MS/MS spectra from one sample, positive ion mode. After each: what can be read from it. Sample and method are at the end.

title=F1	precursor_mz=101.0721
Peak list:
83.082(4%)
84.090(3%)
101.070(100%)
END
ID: Best ion formula, uncertain: C4H9N2O+. This scan alone may not settle the call. It comes off at 7.9 min.

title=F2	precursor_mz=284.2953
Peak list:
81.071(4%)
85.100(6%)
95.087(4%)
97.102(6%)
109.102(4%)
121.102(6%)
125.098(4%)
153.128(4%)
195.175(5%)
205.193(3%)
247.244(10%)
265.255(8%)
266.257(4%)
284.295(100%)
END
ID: C18H38NO+; most likely C18H37NO as [M+H]+. No structure assigned. It comes off at 7.6 min.

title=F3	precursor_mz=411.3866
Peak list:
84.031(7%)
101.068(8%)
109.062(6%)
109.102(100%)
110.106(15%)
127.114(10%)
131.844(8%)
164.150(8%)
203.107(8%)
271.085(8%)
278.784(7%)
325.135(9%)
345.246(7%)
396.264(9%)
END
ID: C26H51O3+; most likely C26H50O3 as [M+H]+. No structure assigned. This scan alone may not settle the call. Estimated probability 0.71. It comes off at 8.2 min.
Peaks:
  109.102 C8H13+
Structure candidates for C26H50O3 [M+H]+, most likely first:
  4-(oxolan-2-yl)butan-2-yl octadecanoate, CCCCCCCCCCCCCCCCCC(=O)OC(C)CCC1CCCO1, p=12%
  octyl (Z,12R)-12-hydroxyoctadec-9-enoate, CCCCCCCCOC(=O)CCCCCCCC=CCC(O)CCCCCC, p=3%
  other, p=85%

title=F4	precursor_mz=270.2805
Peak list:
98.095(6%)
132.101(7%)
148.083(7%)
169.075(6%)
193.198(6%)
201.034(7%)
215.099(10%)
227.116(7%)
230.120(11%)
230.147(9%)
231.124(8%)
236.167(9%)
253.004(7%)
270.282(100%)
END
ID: Best ion formula, uncertain: C17H36NO+. This scan alone may not settle the call. It comes off at 8.1 min.

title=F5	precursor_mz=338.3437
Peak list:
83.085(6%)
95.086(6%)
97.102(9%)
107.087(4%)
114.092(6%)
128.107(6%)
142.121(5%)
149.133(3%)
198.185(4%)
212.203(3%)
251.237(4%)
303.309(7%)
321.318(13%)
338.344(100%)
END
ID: Best ion formula, uncertain: C22H44NO+. Estimated probability 0.87. It comes off at 8.3 min.
Peaks:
  83.085 C6H11+
  95.086 C7H11+
  97.102 C7H13+
  114.092 C6H12NO+
  128.107 C7H14NO+
  149.133 C11H17+ loss of C11H27NO
  198.185 C12H24NO+ loss of C10H20
  251.237 C17H31O+ loss of C5H13N
  338.344 precursor

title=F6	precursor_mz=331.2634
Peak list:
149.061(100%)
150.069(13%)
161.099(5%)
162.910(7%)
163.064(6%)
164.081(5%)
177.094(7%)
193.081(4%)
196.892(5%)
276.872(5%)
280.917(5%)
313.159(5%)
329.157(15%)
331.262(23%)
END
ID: Best ion formula, uncertain: C22H35O2+. Estimated probability 0.63. It comes off at 8.3 min.
Peaks:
  149.061 C9H9O2+ loss of C13H26
  331.262 precursor

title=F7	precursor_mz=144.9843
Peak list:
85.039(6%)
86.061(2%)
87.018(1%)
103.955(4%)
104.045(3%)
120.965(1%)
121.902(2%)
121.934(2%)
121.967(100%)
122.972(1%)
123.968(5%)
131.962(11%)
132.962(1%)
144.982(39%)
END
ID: Best ion formula, uncertain: C5H2N2NaS+. This scan alone may not settle the call. Some main peaks are unassigned, so the spectrum may be mixed. It comes off at 8.3 min.

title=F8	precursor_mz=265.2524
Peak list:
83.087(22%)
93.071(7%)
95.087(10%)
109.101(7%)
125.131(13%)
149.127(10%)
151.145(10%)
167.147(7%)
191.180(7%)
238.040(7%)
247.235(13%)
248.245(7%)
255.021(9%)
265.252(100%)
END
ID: Best ion formula, uncertain: C18H33O+. It comes off at 7.6 min.

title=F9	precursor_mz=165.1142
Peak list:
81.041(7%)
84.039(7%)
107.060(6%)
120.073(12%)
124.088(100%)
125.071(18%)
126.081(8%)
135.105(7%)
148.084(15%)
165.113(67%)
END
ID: Best ion formula, uncertain: C8H13N4+. This scan alone may not settle the call. Estimated probability 0.77. It comes off at 7.9 min.
Peaks:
  107.060 C6H7N2+ loss of C2H6N2
  124.088 C6H10N3+ loss of C2H3N
  165.113 precursor

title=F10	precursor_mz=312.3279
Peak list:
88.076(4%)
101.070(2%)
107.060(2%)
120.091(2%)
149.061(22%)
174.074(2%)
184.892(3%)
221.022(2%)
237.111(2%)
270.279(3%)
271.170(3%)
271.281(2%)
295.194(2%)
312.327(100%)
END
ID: Best ion formula, uncertain: C20H42NO+. This scan alone may not settle the call. It comes off at 7.9 min.

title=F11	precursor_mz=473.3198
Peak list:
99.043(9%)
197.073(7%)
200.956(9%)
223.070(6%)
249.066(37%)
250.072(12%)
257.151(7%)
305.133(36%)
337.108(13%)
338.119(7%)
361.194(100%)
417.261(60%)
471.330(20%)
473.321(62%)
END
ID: C29H46O3P+; most likely C29H45O3P as [M+H]+. No structure assigned. Class: Benzene and substituted derivatives. This scan alone may not settle the call. Estimated probability 0.76. It comes off at 8.2 min.
Peaks:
  249.066 C13H14O3P+
  305.133 C17H22O3P+ loss of C12H24
  361.194 C21H30O3P+ loss of C8H16
  473.321 precursor
Structure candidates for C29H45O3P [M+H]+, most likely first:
  bis(2,4-ditert-butylphenyl) methyl phosphite, COP(Oc1ccc(C(C)(C)C)cc1C(C)(C)C)Oc1ccc(C(C)(C)C)cc1C(C)(C)C, p=17%
  CC(C)(C)c1ccc(OP(C)(=O)Oc2ccc(C(C)(C)C)cc2C(C)(C)C)c(C(C)(C)C)c1, p=15%
  other, p=68%

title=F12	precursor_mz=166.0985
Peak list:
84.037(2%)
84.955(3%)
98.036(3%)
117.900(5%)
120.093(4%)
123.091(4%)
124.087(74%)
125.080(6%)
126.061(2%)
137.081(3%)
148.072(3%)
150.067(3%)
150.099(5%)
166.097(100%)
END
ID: C8H12N3O+; most likely C8H11N3O as [M+H]+. No structure assigned. Class: Organonitrogen compounds. This scan alone may not settle the call. Estimated probability 0.87. It comes off at 7.8 min.
Peaks:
  123.091 C7H11N2+ loss of HNCO
  124.087 C6H10N3+ loss of C2H2O
  166.097 precursor
Structure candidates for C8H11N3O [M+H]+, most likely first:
  N-(2,5-dimethylpyrimidin-4-yl)acetamide, CC(=O)Nc1nc(C)ncc1C (in silico), p=6%
  N-(2,6-dimethylpyrimidin-4-yl)acetamide, CC(=O)Nc1cc(C)nc(C)n1 (in silico), p=5%
  N-(4,6-dimethylpyrimidin-2-yl)acetamide, CC(=O)Nc1nc(C)cc(C)n1, p=5%
  other, p=84%

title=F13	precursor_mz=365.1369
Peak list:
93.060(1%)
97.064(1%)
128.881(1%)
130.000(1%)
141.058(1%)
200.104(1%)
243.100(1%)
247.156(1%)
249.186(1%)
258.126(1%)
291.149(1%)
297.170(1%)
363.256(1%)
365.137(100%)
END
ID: Best ion formula, uncertain: C20H22NaO5+. Another ion of the same compound would help confirm this. It comes off at 8.0 min.

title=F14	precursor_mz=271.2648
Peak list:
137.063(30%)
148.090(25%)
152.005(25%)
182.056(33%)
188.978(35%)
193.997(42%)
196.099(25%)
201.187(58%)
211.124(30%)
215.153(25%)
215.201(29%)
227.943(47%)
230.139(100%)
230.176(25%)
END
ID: The ion is C17H35O2+. This scan alone may not settle the call. It comes off at 7.8 min.

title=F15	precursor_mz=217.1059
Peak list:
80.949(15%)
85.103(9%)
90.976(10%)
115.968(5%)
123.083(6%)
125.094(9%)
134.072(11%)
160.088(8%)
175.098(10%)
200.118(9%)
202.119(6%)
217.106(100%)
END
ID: Likely inorganic or metal-containing ion. This scan alone may not settle the call. Estimated probability 0.74. It comes off at 8.2 min.

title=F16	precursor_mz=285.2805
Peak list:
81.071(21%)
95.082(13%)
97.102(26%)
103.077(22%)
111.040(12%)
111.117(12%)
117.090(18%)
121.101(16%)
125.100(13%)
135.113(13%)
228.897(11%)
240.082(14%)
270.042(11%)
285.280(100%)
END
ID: Best ion formula, uncertain: C18H37O2+. It comes off at 8.0 min.

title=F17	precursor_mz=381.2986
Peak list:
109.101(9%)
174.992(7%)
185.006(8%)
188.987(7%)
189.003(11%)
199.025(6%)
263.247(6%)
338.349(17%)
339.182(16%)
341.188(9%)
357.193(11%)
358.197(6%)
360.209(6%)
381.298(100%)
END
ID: Best ion formula, uncertain: C23H41O4+. This scan alone may not settle the call. It comes off at 7.6 min.

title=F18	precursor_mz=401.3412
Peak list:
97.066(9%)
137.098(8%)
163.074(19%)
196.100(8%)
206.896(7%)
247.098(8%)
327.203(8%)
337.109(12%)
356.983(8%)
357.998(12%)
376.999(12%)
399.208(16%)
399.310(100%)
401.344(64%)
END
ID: Best ion formula, uncertain: C27H45O2+. This scan alone may not settle the call. Some main peaks are unassigned, so the spectrum may be mixed. It comes off at 8.0 min.

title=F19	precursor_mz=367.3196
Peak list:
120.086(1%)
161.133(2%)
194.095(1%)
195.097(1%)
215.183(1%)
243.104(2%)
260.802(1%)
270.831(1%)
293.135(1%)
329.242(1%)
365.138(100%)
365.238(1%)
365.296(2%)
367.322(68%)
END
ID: Best ion formula, uncertain: C23H43O3+. This scan alone may not settle the call. Some main peaks are unassigned, so the spectrum may be mixed. It comes off at 8.0 min.

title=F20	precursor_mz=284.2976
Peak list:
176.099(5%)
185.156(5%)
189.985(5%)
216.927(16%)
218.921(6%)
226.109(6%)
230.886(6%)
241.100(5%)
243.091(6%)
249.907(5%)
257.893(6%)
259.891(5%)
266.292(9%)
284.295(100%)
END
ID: Best ion formula, uncertain: C18H38NO+. This scan alone may not settle the call. It comes off at 8.2 min.

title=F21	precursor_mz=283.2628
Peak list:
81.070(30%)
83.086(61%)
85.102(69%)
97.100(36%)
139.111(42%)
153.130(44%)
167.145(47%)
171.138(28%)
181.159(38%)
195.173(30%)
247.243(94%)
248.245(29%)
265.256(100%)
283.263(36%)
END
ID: The ion is C18H35O2+. Class: Fatty Acyls. Estimated probability 1.00. It comes off at 7.6 min.
Peaks:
  81.070 C6H9+
  83.086 C6H11+
  85.102 C6H13+ loss of C12H22O2
  97.100 C7H13+ loss of C11H22O2
  139.111 C9H15O+ loss of C9H20O
  171.138 C10H19O2+ loss of C8H16
  181.159 C12H21O+ loss of C6H14O
  195.173 C13H23O+ loss of C5H12O
  247.243 C18H31+ loss of 2 H2O
  283.263 precursor

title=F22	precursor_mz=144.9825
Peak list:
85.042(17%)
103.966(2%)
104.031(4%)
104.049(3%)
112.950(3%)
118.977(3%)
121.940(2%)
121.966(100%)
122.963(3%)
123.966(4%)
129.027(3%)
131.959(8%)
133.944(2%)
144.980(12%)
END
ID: Best ion formula, uncertain: C5H2N2NaS+. This scan alone may not settle the call. Some main peaks are unassigned, so the spectrum may be mixed. It comes off at 7.9 min.

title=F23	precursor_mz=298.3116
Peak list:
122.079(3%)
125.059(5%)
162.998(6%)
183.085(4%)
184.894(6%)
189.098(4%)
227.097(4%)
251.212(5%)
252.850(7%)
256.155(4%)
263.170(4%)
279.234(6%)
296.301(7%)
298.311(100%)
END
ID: Best ion formula, uncertain: C19H40NO+. This scan alone may not settle the call. It comes off at 8.1 min.

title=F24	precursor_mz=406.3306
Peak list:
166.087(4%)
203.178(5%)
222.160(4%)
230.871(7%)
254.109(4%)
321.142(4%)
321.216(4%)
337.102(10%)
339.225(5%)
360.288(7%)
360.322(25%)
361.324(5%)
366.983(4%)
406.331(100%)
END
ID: Best ion formula, uncertain: C25H44NO3+. This scan alone may not settle the call. It comes off at 7.6 min.

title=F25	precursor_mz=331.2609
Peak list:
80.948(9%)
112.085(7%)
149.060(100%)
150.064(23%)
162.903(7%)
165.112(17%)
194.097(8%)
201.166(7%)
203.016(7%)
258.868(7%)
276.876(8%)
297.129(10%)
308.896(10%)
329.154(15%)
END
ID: Best ion formula, uncertain: C22H35O2+. This scan alone may not settle the call. Estimated probability 0.71. It comes off at 7.7 min.
Peaks:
  149.060 C9H9O2+ loss of C13H26

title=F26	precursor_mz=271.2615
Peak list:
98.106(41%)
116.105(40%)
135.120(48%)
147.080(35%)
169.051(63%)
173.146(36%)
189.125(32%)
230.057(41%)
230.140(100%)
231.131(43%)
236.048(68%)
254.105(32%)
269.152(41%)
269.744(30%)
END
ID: Best ion formula, uncertain: C17H35O2+. This scan alone may not settle the call. It comes off at 7.8 min.

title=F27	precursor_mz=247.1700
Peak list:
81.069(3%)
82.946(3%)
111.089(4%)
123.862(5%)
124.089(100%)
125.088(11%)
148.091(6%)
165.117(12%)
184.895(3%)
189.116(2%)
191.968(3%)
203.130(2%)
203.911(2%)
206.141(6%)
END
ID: Best ion formula, uncertain: C16H23O2+. This scan alone may not settle the call. Estimated probability 0.87. It comes off at 8.3 min.

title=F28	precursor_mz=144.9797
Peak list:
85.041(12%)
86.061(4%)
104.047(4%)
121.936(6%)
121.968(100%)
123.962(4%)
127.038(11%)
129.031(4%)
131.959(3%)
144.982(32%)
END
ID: Likely inorganic or metal-containing ion. This scan alone may not settle the call. Estimated probability 0.70. It comes off at 7.6 min.

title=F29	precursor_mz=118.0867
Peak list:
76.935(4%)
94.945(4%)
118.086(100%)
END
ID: Best ion formula, uncertain: C5H12NO2+. It comes off at 7.9 min.

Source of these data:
Organism: Homo sapiens
Acquired on: impact
Run details: method: C18 reverse phase, ESI positive, Maxis Impact HD; extract: ethanol-water (9:1); time: day 6; material: feces; clinical group: healthy
Title: Malawi Legume Study
